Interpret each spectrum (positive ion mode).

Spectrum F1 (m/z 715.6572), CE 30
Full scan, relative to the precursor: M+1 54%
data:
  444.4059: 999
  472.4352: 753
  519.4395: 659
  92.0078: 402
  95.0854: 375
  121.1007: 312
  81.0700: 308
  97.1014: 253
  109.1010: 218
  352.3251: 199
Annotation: By mass alone: 121.1007 C9H13+, 109.1010 C8H13+, 97.1014 C7H13+, 95.0854 C7H11+, 81.0700 C6H9+. No confident formula. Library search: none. Observed at 1330 s.

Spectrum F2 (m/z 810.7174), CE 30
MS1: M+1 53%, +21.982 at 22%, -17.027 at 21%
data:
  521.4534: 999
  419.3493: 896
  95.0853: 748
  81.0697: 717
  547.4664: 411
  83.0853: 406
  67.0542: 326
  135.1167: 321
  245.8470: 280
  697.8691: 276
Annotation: Tentative composition C49H96NO7+. Observed at 1330 s.
Peak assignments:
- 521.4534: C33H61O4+
- 419.3493: C27H47O3+
- 135.1167: C10H15+
- 95.0853: C7H11+
- 83.0853: C6H11+
- 81.0697: C6H9+
- 67.0542: C5H7+

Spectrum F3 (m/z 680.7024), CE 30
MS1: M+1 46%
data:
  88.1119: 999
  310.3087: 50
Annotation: By mass alone: 88.1119 C5H14N+. Candidate ion formulas, none certain: C43H90N3O2+ (63% of fragment height). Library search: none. Observed at 1330 s.

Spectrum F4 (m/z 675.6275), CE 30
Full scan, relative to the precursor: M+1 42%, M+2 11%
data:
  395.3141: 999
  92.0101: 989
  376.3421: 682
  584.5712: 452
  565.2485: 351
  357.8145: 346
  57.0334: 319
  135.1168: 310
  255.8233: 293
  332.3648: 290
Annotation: Tentative composition C44H83O4+. Observed at 1330 s.
Peak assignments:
- 395.3141: C24H43O4+
- 135.1168: C10H15+
- 57.0334: C3H5O+

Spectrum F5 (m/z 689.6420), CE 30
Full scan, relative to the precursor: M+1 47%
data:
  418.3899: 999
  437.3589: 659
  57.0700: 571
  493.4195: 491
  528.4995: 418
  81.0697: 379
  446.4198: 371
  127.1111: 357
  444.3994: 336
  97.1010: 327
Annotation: By mass alone: 97.1010 C7H13+, 81.0697 C6H9+, 57.0700 C4H9+. No confident formula. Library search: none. Observed at 1331 s.

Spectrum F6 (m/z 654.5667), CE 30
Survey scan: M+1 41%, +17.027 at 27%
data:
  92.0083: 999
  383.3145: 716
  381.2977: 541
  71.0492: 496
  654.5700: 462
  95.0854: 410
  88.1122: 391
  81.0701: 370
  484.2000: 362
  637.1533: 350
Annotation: The ion is C39H76NO6+. This scan alone may not settle the call. (p = 0.96). Observed at 1331 s.
Peak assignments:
- 654.5700: C39H76NO6+ precursor
- 383.3145: C23H43O4+
- 381.2977: C23H41O4+
- 95.0854: C7H11+
- 81.0701: C6H9+
- 71.0492: C4H7O+

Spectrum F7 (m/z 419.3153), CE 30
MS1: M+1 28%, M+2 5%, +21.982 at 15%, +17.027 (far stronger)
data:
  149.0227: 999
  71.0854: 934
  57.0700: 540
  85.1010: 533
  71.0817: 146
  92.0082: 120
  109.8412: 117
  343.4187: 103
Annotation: Likely formula C26H42O4 ([M+H]+, ion C26H43O4+). (p = 0.92). Observed at 1332 s.
Ranked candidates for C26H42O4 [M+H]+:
- Diisononyl phthalate, CC(C)CCCCCCOC(=O)c1ccccc1C(=O)OCCCCCCC(C)C: 30%
- Bis(3,5,5-trimethylhexyl) phthalate, CC(CCOC(=O)c1ccccc1C(=O)OCCC(C)CC(C)(C)C)CC(C)(C)C: 5%
- bis(2,4-dimethylheptyl) benzene-1,2-dicarboxylate, CCCC(C)CC(C)COC(=O)c1ccccc1C(=O)OCC(C)CC(C)CCC: 3%
- other: 62%
Peak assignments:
- 149.0227: C8H5O3+
- 85.1010: C6H13+
- 71.0854: C5H11+
- 57.0700: C4H9+

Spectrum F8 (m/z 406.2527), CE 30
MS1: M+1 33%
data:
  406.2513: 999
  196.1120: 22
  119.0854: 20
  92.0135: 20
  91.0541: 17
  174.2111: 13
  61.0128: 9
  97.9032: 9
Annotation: [M+H]+ of C30H31N; probably diAMS, CC(C)(c1ccccc1)c1ccc(Nc2ccc(C(C)(C)c3ccccc3)cc2)cc1 or a near isomer. (p = 0.82). Observed at 1334 s.
Ranked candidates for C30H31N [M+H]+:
- diAMS, CC(C)(c1ccccc1)c1ccc(Nc2ccc(C(C)(C)c3ccccc3)cc2)cc1: 33%
- other: 67%
Peak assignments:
- 406.2513: C30H32N+ precursor
- 196.1120: C14H14N+
- 119.0854: C9H11+
- 91.0541: C7H7+

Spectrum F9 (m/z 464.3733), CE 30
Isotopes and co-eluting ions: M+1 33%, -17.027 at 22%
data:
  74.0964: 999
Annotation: Tentative composition C28H50NO4+. (p = 0.78). Observed at 1335 s.
Peak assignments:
- 74.0964: C4H12N+

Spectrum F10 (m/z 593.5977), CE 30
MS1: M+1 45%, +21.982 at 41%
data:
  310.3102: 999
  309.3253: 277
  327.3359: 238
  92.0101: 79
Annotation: [M+H]+ of C38H76N2O2; probably CCCCCCCCCCCCCCCCCC(=O)NCCNC(=O)CCCCCCCCCCCCCCCCC or a near isomer. Class: Fatty Acyls. (p = 0.74). Observed at 1335 s.
Ranked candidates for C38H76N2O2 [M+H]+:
- CCCCCCCCCCCCCCCCCC(=O)NCCNC(=O)CCCCCCCCCCCCCCCCC: 74%
- other: 26%
Peak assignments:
- 327.3359: C20H43N2O+
- 310.3102: C20H40NO+
- 309.3253: C20H41N2+

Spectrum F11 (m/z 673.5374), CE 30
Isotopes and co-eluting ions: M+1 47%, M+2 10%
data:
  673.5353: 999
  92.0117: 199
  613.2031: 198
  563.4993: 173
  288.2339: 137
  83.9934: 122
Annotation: The ion is C40H74NaO6+. This scan alone may not settle the call. Observed at 1335 s.

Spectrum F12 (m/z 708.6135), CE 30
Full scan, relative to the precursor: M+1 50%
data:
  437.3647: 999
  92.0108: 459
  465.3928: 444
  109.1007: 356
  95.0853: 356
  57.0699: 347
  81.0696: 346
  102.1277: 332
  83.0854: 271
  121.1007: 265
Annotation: The ion is C43H82NO6+. Class: Glycerolipids. (p = 1.00). Observed at 1335 s.
Peak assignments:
- 465.3928: C29H53O4+
- 121.1007: C9H13+
- 109.1007: C8H13+
- 95.0853: C7H11+
- 83.0854: C6H11+
- 81.0696: C6H9+
- 57.0699: C4H9+

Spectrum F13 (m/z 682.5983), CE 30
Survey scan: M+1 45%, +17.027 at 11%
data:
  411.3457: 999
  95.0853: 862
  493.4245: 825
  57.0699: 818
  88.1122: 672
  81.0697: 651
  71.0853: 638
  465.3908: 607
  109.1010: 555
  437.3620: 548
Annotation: Tentative composition C41H80NO6+. (p = 0.84). Observed at 1335 s.
Peak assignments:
- 493.4245: C31H57O4+ (C10H23NO2 lost)
- 465.3908: C29H53O4+
- 437.3620: C27H49O4+
- 411.3457: C25H47O4+
- 109.1010: C8H13+
- 95.0853: C7H11+
- 81.0697: C6H9+
- 71.0853: C5H11+
- 57.0699: C4H9+

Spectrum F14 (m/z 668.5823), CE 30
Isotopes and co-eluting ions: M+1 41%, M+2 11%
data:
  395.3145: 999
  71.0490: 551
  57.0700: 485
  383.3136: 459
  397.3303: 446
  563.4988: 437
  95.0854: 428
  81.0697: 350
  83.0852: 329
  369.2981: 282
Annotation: Tentative composition C40H78NO6+. Observed at 1336 s.
Peak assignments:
- 397.3303: C24H45O4+
- 395.3145: C24H43O4+
- 383.3136: C23H43O4+
- 369.2981: C22H41O4+
- 95.0854: C7H11+
- 83.0852: C6H11+
- 81.0697: C6H9+
- 71.0490: C4H7O+
- 57.0700: C4H9+

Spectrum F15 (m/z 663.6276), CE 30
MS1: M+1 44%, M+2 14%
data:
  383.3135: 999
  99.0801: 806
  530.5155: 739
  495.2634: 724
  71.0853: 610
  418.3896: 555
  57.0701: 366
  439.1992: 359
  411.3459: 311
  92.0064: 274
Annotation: By mass alone: 99.0801 C6H11O+, 71.0853 C5H11+, 57.0701 C4H9+. No confident formula. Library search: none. Observed at 1337 s.

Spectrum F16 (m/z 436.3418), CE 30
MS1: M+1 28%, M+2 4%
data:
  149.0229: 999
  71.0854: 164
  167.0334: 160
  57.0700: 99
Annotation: Likely formula C26H42O4 ([M+NH4]+, ion C26H46NO4+). (p = 0.93). Observed at 1337 s.
Ranked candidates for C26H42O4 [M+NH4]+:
- Dinonyl phthalate, CCCCCCCCCOC(=O)c1ccccc1C(=O)OCCCCCCCCC: 11%
- Octyl decyl phthalate, CCCCCCCCCCOC(=O)c1ccccc1C(=O)OCCCCCCCC: 5%
- 1-O-heptyl 2-O-undecyl benzene-1,2-dicarboxylate, CCCCCCCCCCCOC(=O)c1ccccc1C(=O)OCCCCCCC: 4%
- bis(2-ethylheptyl) benzene-1,2-dicarboxylate, CCCCCC(CC)COC(=O)c1ccccc1C(=O)OCC(CC)CCCCC: 3%
- other: 77%
Peak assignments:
- 167.0334: C8H7O4+
- 149.0229: C8H5O3+
- 71.0854: C5H11+
- 57.0700: C4H9+

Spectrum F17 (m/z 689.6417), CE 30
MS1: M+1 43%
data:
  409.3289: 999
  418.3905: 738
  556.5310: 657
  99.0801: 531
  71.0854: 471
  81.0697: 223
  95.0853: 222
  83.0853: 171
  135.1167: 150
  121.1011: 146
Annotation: By mass alone: 135.1167 C10H15+, 121.1011 C9H13+, 99.0801 C6H11O+, 95.0853 C7H11+, 83.0853 C6H11+, 81.0697 C6H9+, 71.0854 C5H11+. No confident formula. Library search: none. Observed at 1337 s.

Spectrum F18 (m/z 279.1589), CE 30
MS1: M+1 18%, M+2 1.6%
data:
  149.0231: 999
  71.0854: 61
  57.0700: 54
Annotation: Tentatively MEHP, CCCCC(CC)COC(=O)c1ccccc1C(=O)O (C16H22O4, [M+H]+). Class: Benzene and substituted derivatives. (p = 0.66). Observed at 1338 s.
Ranked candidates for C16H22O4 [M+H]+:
- MEHP, CCCCC(CC)COC(=O)c1ccccc1C(=O)O: 66%
- Octyl hydrogen phthalate, CCCCCCCCOC(=O)c1ccccc1C(=O)O: 4%
- other: 30%
Peak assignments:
- 149.0231: C8H5O3+ (C8H18O lost)
- 71.0854: C5H11+
- 57.0700: C4H9+

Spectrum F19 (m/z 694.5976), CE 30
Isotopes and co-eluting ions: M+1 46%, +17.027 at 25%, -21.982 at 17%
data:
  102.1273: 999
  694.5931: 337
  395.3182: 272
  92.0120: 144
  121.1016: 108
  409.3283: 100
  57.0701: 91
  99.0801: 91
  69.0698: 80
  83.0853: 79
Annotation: The ion is C42H80NO6+. This scan alone may not settle the call. (p = 0.94). Observed at 1339 s.
Peak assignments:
- 694.5931: C42H80NO6+ precursor
- 121.1016: C9H13+
- 99.0801: C6H11O+
- 83.0853: C6H11+
- 69.0698: C5H9+
- 57.0701: C4H9+

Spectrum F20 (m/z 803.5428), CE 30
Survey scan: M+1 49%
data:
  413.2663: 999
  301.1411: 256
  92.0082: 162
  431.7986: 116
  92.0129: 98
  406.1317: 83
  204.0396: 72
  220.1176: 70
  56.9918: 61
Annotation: Tentative composition C48H76NaO8+. (p = 0.68). Observed at 1339 s.
Peak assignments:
- 301.1411: C16H22NaO4+

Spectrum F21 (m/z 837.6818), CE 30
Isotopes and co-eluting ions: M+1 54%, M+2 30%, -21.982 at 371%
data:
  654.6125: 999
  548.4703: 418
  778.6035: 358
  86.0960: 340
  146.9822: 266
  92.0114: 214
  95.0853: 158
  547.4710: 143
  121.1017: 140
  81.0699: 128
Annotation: Likely the lipid SM 42:1;O2 (C47H95N2O6P, [M+Na]+). Another ion of the same compound would help confirm this. (p = 0.88). Observed at 1340 s.
Peak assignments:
- 778.6035: C44H86NNaO6P+ (C3H9N lost)
- 654.6125: C42H81NNaO2+ (C5H14NO4P lost)
- 146.9822: C2H5NaO4P+
- 121.1017: C9H13+
- 95.0853: C7H11+
- 92.0114: C3H3NNaO+
- 86.0960: C5H12N+
- 81.0699: C6H9+

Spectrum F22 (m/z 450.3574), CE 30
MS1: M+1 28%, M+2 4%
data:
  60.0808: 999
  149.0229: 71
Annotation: The ion is C27H48NO4+. This scan alone may not settle the call. (p = 0.95). Observed at 1341 s.
Peak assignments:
- 149.0229: C8H5O3+
- 60.0808: C3H10N+

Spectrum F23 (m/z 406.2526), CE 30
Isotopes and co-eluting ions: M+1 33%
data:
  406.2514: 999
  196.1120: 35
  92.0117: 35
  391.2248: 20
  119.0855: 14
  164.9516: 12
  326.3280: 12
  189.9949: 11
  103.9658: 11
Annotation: Tentative composition C30H32N+. This scan alone may not settle the call. Observed at 1341 s.

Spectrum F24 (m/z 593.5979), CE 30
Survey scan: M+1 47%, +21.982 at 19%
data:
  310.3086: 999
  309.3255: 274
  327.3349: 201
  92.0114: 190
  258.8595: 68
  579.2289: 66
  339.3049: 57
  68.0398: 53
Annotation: [M+H]+ of C38H76N2O2; probably CCCCCCCCCCCCCCCCCC(=O)NCCNC(=O)CCCCCCCCCCCCCCCCC or a near isomer. (p = 0.73). Observed at 1342 s.
Ranked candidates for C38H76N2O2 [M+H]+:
- CCCCCCCCCCCCCCCCCC(=O)NCCNC(=O)CCCCCCCCCCCCCCCCC: 73%
- other: 27%
Peak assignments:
- 327.3349: C20H43N2O+
- 310.3086: C20H40NO+
- 309.3255: C20H41N2+

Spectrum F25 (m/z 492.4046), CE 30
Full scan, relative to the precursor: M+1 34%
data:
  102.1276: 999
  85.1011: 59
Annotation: Tentative composition C30H54NO4+. (p = 0.81). Observed at 1343 s.
Peak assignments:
- 85.1011: C6H13+

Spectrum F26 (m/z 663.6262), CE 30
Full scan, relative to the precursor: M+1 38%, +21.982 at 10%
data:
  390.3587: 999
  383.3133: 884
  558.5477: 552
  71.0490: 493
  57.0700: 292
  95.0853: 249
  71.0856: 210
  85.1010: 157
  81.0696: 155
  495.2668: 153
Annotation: By mass alone: 95.0853 C7H11+, 85.1010 C6H13+, 81.0696 C6H9+, 71.0856 C5H11+, 71.0490 C4H7O+, 57.0700 C4H9+. No confident formula. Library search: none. Observed at 1344 s.

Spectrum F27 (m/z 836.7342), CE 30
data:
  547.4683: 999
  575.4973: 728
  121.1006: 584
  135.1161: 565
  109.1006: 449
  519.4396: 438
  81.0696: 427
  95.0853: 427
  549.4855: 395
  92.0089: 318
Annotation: Tentative composition C51H98NO7+. Class: Glycerolipids. This scan alone may not settle the call. (p = 0.80) The spectrum may be mixed. Observed at 1344 s.
Peak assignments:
- 549.4855: C35H65O4+
- 519.4396: C33H59O4+
- 135.1161: C10H15+
- 121.1006: C9H13+
- 109.1006: C8H13+
- 95.0853: C7H11+
- 81.0696: C6H9+

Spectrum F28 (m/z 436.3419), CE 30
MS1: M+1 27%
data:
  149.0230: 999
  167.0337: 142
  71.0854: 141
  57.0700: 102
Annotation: Likely formula C26H42O4 ([M+NH4]+, ion C26H46NO4+). Class: Benzene and substituted derivatives. (p = 0.93). Observed at 1344 s.
Ranked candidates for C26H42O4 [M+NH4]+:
- Dinonyl phthalate, CCCCCCCCCOC(=O)c1ccccc1C(=O)OCCCCCCCCC: 11%
- Octyl decyl phthalate, CCCCCCCCCCOC(=O)c1ccccc1C(=O)OCCCCCCCC: 5%
- 1-O-heptyl 2-O-undecyl benzene-1,2-dicarboxylate, CCCCCCCCCCCOC(=O)c1ccccc1C(=O)OCCCCCCC: 4%
- bis(2-ethylheptyl) benzene-1,2-dicarboxylate, CCCCCC(CC)COC(=O)c1ccccc1C(=O)OCC(CC)CCCCC: 3%
- other: 77%
Peak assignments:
- 167.0337: C8H7O4+
- 149.0230: C8H5O3+
- 71.0854: C5H11+
- 57.0700: C4H9+

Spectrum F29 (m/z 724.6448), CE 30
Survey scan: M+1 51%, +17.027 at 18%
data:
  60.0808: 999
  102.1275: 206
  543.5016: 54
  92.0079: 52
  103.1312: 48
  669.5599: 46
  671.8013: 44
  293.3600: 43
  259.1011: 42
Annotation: Tentative composition C44H86NO6+. (p = 0.56). Observed at 1345 s.
Peak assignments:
- 102.1275: C6H16N+
- 60.0808: C3H10N+

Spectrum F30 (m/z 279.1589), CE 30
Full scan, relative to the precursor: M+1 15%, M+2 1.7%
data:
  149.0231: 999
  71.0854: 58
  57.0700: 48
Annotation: Tentatively MEHP, CCCCC(CC)COC(=O)c1ccccc1C(=O)O (C16H22O4, [M+H]+). (p = 0.66). Observed at 1345 s.
Ranked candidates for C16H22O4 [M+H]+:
- MEHP, CCCCC(CC)COC(=O)c1ccccc1C(=O)O: 66%
- Octyl hydrogen phthalate, CCCCCCCCOC(=O)c1ccccc1C(=O)O: 4%
- other: 30%
Peak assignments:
- 149.0231: C8H5O3+ (C8H18O lost)
- 71.0854: C5H11+
- 57.0700: C4H9+

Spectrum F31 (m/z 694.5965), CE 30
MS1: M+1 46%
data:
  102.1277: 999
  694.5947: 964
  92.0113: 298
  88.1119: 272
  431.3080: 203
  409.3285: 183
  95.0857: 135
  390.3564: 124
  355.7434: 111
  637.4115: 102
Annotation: The ion is C42H80NO6+. Class: Glycerolipids. This scan alone may not settle the call. (p = 0.94). Observed at 1346 s.
Peak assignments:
- 694.5947: C42H80NO6+ precursor
- 390.3564: C22H48NO4+
- 95.0857: C7H11+

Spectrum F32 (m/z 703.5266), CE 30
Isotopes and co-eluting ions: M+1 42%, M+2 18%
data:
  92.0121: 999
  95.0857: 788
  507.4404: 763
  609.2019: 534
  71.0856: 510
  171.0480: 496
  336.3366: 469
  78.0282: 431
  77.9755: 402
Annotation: The ion is C41H76KO6+. Another ion of the same compound would help confirm this. Some main peaks are unassigned, so the spectrum may be mixed. Observed at 1346 s.

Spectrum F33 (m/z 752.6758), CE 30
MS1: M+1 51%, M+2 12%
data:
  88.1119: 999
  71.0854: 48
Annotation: Tentative composition C46H90NO6+. (p = 0.79). Observed at 1347 s.
Peak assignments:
- 71.0854: C5H11+

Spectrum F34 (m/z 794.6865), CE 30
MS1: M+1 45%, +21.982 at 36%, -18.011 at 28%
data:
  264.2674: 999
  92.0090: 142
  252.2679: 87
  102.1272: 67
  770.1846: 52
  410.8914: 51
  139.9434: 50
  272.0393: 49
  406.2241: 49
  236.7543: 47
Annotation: Likely formula C48H93NO8 ([M+H-H2O]+, ion C48H92NO7+). Class: Sphingolipids. This scan alone may not settle the call. (p = 0.92). Observed at 1347 s.
Peak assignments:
- 264.2674: C18H34N+
- 252.2679: C17H34N+
- 102.1272: C6H16N+

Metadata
Sample origin: Mus musculus
Instrument: Thermo Q Exactive Orbitrap
Genotype: Bckdha knockout
Dose: 100 uM
Cobalamin: 500 nM
Strain: 3T3-L1
Time: 96 h
Treatment: iso-FA 16:0[D7] tracer
Material: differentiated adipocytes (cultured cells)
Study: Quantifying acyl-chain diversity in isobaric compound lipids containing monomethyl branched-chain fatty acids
